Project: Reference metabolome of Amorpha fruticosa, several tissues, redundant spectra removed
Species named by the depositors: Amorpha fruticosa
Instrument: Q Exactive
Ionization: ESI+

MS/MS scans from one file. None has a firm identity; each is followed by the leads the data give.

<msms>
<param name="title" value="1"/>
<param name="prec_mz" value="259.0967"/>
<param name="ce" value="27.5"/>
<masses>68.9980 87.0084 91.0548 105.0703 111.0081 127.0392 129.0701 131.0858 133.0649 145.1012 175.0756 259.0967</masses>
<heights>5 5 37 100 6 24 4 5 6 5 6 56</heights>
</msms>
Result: Likely 2',4',6'-Trihydroxydihydrochalcone, O=C(CCc1ccccc1)c1c(O)cc(O)cc1O (C15H14O4, [M+H]+).
Annotated peaks: 259.0967 C15H15O4+ precursor; 175.0756 C11H11O2+ loss of C4H4O2; 145.1012 C11H13+ loss of C4H2O4; 133.0649 C9H9O+ loss of C6H6O3; 131.0858 C10H11+ loss of C5H4O4; 129.0701 C10H9+ loss of C5H6O4; 127.0392 C6H7O3+ loss of C9H8O; 111.0081 C5H3O3+ loss of C10H12O; 105.0703 C8H9+ loss of C7H6O4; 91.0548 C7H7+ benzyl/tropylium; 87.0084 C3H3O3+ loss of C12H12O; 68.9980 C3HO2+ loss of C12H14O2
Structure candidates for C15H14O4 [M+H]+, most likely first: 2',4',6'-Trihydroxydihydrochalcone, O=C(CCc1ccccc1)c1c(O)cc(O)cc1O (77%); O=C(C=C1C=C(O)C=C(O)O1)CCc1ccccc1 (in silico) (3%); none of these (20%)

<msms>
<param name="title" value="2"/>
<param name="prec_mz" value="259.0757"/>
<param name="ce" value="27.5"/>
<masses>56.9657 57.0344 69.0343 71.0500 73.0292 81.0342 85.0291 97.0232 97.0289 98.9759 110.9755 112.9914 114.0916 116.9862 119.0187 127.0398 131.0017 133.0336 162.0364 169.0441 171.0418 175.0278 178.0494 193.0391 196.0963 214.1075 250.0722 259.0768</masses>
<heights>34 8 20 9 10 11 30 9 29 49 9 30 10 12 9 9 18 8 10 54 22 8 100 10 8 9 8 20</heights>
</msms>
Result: Small ions: 114.0916 C6H12NO+, 97.0289 C5H5O2+.

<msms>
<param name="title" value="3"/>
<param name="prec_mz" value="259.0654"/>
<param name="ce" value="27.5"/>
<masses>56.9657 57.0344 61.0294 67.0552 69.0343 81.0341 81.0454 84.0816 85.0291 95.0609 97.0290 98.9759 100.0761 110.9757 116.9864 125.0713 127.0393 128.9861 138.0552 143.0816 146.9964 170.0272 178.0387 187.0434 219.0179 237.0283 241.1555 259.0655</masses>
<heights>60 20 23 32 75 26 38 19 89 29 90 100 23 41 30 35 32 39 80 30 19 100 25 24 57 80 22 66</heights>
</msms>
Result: Small ions: 127.0393 C6H7O3+, 97.0290 C5H5O2+, 95.0609 C5H7N2+.

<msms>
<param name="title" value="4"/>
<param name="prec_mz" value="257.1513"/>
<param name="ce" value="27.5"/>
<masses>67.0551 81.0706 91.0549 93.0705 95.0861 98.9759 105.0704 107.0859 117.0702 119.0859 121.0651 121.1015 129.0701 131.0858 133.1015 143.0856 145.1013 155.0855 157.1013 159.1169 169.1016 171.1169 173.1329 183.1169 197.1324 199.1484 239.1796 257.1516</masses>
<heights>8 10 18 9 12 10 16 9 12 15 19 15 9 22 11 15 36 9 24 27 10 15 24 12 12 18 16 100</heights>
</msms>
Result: Ranked ion formulas (unconfirmed): C15H22NaO2+ (score 0.10, explains 90%). Small ions: 173.1329 C13H17+, 159.1169 C12H15+, 145.1013 C11H13+, 133.1015 C10H13+, 131.0858 C10H11+, 121.1015 C9H13+, 121.0651 C8H9O+, 119.0859 C9H11+, 117.0702 C9H9+, 107.0859 C8H11+, 105.0704 C8H9+, 95.0861 C7H11+, 93.0705 C7H9+.

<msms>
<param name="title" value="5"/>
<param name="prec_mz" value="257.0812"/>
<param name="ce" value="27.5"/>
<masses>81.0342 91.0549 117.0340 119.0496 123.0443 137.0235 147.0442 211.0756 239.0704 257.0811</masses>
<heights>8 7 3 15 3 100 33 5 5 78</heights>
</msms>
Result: [M+H]+ of C15H12O4; probably isoliquiritigenin, O=C(C=Cc1ccc(O)cc1)c1ccc(O)cc1O or a near isomer. Class: Linear 1,3-diarylpropanoids.
Annotated peaks: 257.0811 C15H13O4+ precursor; 239.0704 C15H11O3+ loss of H2O; 211.0756 C14H11O2+ loss of CH2O2; 147.0442 C9H7O2+ loss of C6H6O2; 137.0235 C7H5O3+ loss of C8H8O; 119.0496 C8H7O+ loss of C7H6O3; 91.0549 C7H7+ loss of C8H6O4; 81.0342 C5H5O+ loss of C10H8O3
Structure candidates for C15H12O4 [M+H]+, most likely first: isoliquiritigenin, O=C(C=Cc1ccc(O)cc1)c1ccc(O)cc1O (42%); Liquiritigenin, O=C1CC(c2ccc(O)cc2)Oc2cc(O)ccc21 (12%); none of these (46%)

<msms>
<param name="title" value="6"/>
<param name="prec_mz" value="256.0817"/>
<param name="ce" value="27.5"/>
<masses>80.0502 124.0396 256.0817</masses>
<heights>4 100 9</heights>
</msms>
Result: Ion C11H14NO6+, likely [M+H]+ of C11H13NO6; structure open.
Annotated peaks: 256.0817 C11H14NO6+ precursor; 124.0396 C6H6NO2+ loss of C5H8O4
Structure candidates for C11H13NO6 [M+H]+, most likely first: ribosylnicotinic acid, O=C([O-])c1ccc[n+](C2OC(CO)C(O)C2O)c1 (21%); O=C(OC1OC(CO)C(O)C1O)c1cccnc1 (11%); O=C(OC1OC(CO)C(O)C1O)c1ccccn1 (6%); O=C(OC1OC(CO)C(O)C1O)c1ccncc1 (4%); none of these (58%)

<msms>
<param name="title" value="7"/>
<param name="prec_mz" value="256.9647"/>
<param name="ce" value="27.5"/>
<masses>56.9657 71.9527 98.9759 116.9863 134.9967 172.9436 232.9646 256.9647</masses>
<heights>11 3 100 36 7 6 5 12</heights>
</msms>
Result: Reads as inorganic or metal-containing ion.

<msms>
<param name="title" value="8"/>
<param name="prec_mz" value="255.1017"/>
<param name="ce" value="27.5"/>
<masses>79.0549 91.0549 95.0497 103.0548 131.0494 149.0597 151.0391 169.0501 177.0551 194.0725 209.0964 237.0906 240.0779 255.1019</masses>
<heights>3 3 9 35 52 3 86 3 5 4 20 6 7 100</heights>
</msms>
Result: Tentatively COc1ccc2c(c1)C(=O)CC(c1ccccc1)O2 or a related isomer (C16H14O3, [M+H]+).
Annotated peaks: 255.1019 C16H15O3+ precursor; 237.0906 C16H13O2+ loss of H2O; 209.0964 C15H13O+ loss of CH2O2; 177.0551 C10H9O3+ loss of C6H6; 151.0391 C8H7O3+ loss of C8H8; 131.0494 C9H7O+ loss of C7H8O2; 103.0548 C8H7+ loss of C8H8O3; 95.0497 C6H7O+ loss of C10H8O2
Structure candidates for C16H14O3 [M+H]+, most likely first: COc1ccc2c(c1)C(=O)CC(c1ccccc1)O2 (31%); 1-(2-hydroxy-5-methoxyphenyl)-3-phenylprop-2-en-1-one, COc1ccc(O)c(C(=O)C=Cc2ccccc2)c1 (4%); none of these (65%)

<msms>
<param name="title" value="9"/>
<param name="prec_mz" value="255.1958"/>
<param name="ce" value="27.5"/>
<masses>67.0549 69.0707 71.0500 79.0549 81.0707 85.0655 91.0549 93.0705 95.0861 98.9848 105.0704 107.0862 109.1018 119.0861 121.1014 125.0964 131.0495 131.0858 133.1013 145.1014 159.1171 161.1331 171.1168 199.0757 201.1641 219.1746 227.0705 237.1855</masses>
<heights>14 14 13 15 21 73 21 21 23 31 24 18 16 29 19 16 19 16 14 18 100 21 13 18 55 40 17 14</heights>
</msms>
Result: Ion C15H27O3+, likely [M+H]+ of C15H26O3; structure open.
Annotated peaks: 237.1855 C15H25O2+ loss of H2O; 219.1746 C15H23O+ loss of 2 H2O; 201.1641 C15H21+ loss of 3 H2O; 171.1168 C13H15+ loss of C2H12O3; 161.1331 C12H17+ loss of C3H10O3; 159.1171 C12H15+ loss of C3H12O3; 133.1013 C10H13+ loss of C5H14O3; 131.0858 C10H11+ loss of C5H16O3; 125.0964 C8H13O+ loss of C7H14O2; 121.1014 C9H13+ loss of C6H14O3; 119.0861 C9H11+ loss of C6H16O3; 109.1018 C8H13+ loss of C7H14O3; 107.0862 C8H11+ loss of C7H16O3; 105.0704 C8H9+ loss of C7H18O3; 95.0861 C7H11+ loss of C8H16O3; 93.0705 C7H9+ loss of C8H18O3; 91.0549 C7H7+ loss of C8H20O3; 85.0655 C5H9O+ loss of C10H18O2; 81.0707 C6H9+ loss of C9H18O3; 79.0549 C6H7+ loss of C9H20O3; 71.0500 C4H7O+ loss of C11H20O2; 69.0707 C5H9+ loss of C10H18O3; 67.0549 C5H7+ loss of C10H20O3

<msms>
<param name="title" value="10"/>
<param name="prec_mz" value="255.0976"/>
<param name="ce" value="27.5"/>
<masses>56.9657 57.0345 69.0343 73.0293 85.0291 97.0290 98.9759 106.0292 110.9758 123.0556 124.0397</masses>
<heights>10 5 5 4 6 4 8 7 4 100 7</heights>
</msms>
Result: Likely Nicotinamide riboside, NC(=O)c1ccc[n+](C2OC(CO)C(O)C2O)c1 (C11H15N2O5, [M]+). Class: Organooxygen compounds.
Annotated peaks: 124.0397 C6H6NO2+ loss of C5H9NO3; 123.0556 C6H7N2O+ loss of C5H8O4; 106.0292 C6H4NO+ loss of C5H11NO4; 85.0291 C4H5O2+ loss of C7H10N2O3; 69.0343 C4H5O+ loss of C7H10N2O4; 57.0345 C3H5O+ loss of C8H10N2O4
Structure candidates for C11H15N2O5 [M]+, most likely first: Nicotinamide riboside, NC(=O)c1ccc[n+](C2OC(CO)C(O)C2O)c1 (88%); none of these (12%)

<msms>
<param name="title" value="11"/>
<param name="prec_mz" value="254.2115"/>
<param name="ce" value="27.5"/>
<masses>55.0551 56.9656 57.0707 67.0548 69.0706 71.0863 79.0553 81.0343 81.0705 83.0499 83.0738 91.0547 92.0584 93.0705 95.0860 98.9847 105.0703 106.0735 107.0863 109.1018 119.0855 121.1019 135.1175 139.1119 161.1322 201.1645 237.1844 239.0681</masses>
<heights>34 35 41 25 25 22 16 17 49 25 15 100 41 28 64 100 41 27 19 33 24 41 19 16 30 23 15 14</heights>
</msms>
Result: Ion C15H28NO2+, likely [M+NH4]+ of C15H24O2; structure open.
Annotated peaks: 237.1844 C15H25O2+ loss of NH3; 201.1645 C15H21+ loss of 2 H2O + NH3; 161.1322 C12H17+ loss of C3H11NO2; 139.1119 C9H15O+ loss of C6H13NO; 135.1175 C10H15+ loss of C5H13NO2; 121.1019 C9H13+ loss of C6H15NO2; 119.0855 C9H11+ loss of C6H17NO2; 109.1018 C8H13+ loss of C7H15NO2; 107.0863 C8H11+ loss of C7H17NO2; 105.0703 C8H9+ loss of C7H19NO2; 95.0860 C7H11+ loss of C8H17NO2; 93.0705 C7H9+ loss of C8H19NO2; 91.0547 C7H7+ loss of C8H21NO2; 83.0499 C5H7O+ loss of C10H21NO; 81.0705 C6H9+ loss of C9H19NO2; 81.0343 C5H5O+ loss of C10H23NO; 79.0553 C6H7+ loss of C9H21NO2; 71.0863 C5H11+ loss of C10H17NO2; 69.0706 C5H9+ loss of C10H19NO2; 67.0548 C5H7+ loss of C10H21NO2; 57.0707 C4H9+ loss of C11H19NO2; 55.0551 C4H7+ loss of C11H21NO2
Structure candidates for C15H24O2 [M+NH4]+, most likely first: 3,5-Di-tert-butyl-4-hydroxybenzyl alcohol, CC(C)(C)c1cc(CO)cc(C(C)(C)C)c1O (14%); none of these (86%)

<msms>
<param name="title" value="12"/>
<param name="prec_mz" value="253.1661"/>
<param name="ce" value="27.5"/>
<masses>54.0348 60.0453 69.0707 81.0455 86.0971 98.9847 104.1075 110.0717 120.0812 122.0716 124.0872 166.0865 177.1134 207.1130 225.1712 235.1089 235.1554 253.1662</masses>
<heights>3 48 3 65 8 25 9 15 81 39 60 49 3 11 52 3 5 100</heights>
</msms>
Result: Best ion formula, uncertain: C12H21N4O2+.
Annotated peaks: 253.1662 C12H21N4O2+ precursor; 235.1554 C12H19N4O+ loss of H2O; 225.1712 C11H21N4O+ loss of CO; 207.1130 C11H15N2O2+ loss of CH6N2; 166.0865 C9H12NO2+ loss of C3H9N3; 124.0872 C6H10N3+ loss of C6H11NO2; 122.0716 C6H8N3+ loss of C6H13NO2; 120.0812 C8H10N+ loss of C4H11N3O2; 110.0717 C5H8N3+ loss of C7H13NO2; 104.1075 C5H14NO+ loss of C7H7N3O; 86.0971 C5H12N+ loss of C7H9N3O2; 81.0455 C4H5N2+ loss of C8H16N2O2; 60.0453 C2H6NO+ loss of C10H15N3O

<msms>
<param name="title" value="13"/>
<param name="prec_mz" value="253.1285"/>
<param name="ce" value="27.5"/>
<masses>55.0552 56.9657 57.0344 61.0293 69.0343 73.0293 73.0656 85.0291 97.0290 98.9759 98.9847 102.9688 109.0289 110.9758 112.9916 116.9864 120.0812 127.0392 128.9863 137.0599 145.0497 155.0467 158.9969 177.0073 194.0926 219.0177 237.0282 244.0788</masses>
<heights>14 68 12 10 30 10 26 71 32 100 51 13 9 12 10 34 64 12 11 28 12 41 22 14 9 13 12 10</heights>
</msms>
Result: Mass differences fit C6H12O6 to 73.0656. Small ions: 120.0812 C8H10N+.

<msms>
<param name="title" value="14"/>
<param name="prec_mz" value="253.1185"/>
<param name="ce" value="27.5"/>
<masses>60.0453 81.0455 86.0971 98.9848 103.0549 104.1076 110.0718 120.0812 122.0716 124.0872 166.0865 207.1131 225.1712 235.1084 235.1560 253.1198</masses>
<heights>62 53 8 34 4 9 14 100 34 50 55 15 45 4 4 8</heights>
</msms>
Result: Tentatively Ser-phe, NC(CO)C(=O)NC(Cc1ccccc1)C(=O)O or a related isomer (C12H16N2O4, [M+H]+). Class: Carboxylic acids and derivatives.
Annotated peaks: 253.1198 C12H17N2O4+ precursor; 207.1131 C11H15N2O2+ loss of CH2O2; 166.0865 C9H12NO2+ loss of C3H5NO2; 120.0812 C8H10N+ loss of C4H7NO4; 86.0971 C5H12N+ loss of C7H5NO4; 81.0455 C4H5N2+ loss of C8H12O4; 60.0453 C2H6NO+ loss of C10H11NO3
Structure candidates for C12H16N2O4 [M+H]+, most likely first: Ser-phe, NC(CO)C(=O)NC(Cc1ccccc1)C(=O)O (20%); H-Phe-Ser-OH, NC(Cc1ccccc1)C(=O)NC(CO)C(=O)O (6%); none of these (74%)

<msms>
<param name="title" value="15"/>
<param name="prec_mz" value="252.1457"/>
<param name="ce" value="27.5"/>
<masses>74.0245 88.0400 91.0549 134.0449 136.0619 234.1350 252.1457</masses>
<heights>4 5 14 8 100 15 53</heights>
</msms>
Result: Ion C11H18N5O2+, likely [M+H]+ of C11H17N5O2; structure open.
Annotated peaks: 252.1457 C11H18N5O2+ precursor; 234.1350 C11H16N5O+ loss of H2O; 136.0619 C5H6N5+ loss of C6H12O2; 91.0549 C7H7+ loss of C4H11N5O2; 88.0400 C3H6NO2+ loss of C8H12N4

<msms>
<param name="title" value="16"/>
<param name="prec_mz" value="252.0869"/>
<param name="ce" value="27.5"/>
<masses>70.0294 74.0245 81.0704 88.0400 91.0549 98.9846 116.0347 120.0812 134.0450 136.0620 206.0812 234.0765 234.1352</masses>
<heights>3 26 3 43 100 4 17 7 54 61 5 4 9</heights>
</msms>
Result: Likely Phenylacetylaspartic acid, O=C(O)CC(NC(=O)Cc1ccccc1)C(=O)O (C12H13NO5, [M+H]+). Class: Carboxylic acids and derivatives.
Annotated peaks: 234.0765 C12H12NO4+ loss of H2O; 206.0812 C11H12NO3+ loss of CH2O2; 134.0450 C4H8NO4+ loss of C8H6O; 120.0812 C8H10N+ loss of C4H4O5; 116.0347 C4H6NO3+ loss of C8H8O2; 91.0549 C7H7+ benzyl/tropylium; 88.0400 C3H6NO2+ loss of C9H8O3; 74.0245 C2H4NO2+ loss of C10H10O3
Structure candidates for C12H13NO5 [M+H]+, most likely first: Phenylacetylaspartic acid, O=C(O)CC(NC(=O)Cc1ccccc1)C(=O)O (77%); none of these (23%)

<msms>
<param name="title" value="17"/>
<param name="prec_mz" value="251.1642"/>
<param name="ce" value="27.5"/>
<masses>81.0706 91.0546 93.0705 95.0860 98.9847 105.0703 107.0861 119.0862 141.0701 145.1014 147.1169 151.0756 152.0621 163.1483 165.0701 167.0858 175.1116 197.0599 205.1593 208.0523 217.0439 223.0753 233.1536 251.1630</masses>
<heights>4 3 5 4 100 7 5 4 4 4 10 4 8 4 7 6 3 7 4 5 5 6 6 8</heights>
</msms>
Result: Ion formula C15H23O3+; adduct and structure open. Much of the strong signal is not assigned to this ion.

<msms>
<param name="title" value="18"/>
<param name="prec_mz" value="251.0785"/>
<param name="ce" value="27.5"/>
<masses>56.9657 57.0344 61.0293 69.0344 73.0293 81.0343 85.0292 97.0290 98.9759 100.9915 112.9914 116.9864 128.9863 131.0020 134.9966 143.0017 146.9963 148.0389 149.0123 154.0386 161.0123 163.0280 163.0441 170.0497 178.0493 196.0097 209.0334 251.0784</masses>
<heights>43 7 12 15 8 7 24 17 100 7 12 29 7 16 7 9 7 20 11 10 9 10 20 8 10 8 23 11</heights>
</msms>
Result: Small ions: 97.0290 C5H5O2+.

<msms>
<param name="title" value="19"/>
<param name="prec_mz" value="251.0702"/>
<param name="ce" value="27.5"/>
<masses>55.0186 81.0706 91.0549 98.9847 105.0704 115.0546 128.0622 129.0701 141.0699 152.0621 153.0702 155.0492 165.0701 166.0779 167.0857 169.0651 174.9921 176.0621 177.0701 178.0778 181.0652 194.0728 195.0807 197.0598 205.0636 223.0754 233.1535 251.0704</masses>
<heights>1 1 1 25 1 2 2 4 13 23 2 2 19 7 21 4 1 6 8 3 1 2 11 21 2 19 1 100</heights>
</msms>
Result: Ion formula C16H11O3+; adduct and structure open.
Annotated peaks: 251.0704 C16H11O3+ precursor; 223.0754 C15H11O2+ loss of CO; 197.0598 C13H9O2+ loss of C3H2O; 195.0807 C14H11O+ loss of C2O2; 181.0652 C13H9O+ loss of C3H2O2; 178.0778 C14H10+•; 177.0701 C14H9+ loss of C2H2O3; 176.0621 C14H8+•; 169.0651 C12H9O+ loss of C4H2O2; 167.0857 C13H11+ loss of C3O3; 166.0779 C13H10+•; 165.0701 C13H9+ loss of C3H2O3; 155.0492 C11H7O+ loss of C5H4O2; 153.0702 C12H9+ loss of C4H2O3; 152.0621 C12H8+•; 115.0546 C9H7+ loss of C7H4O3
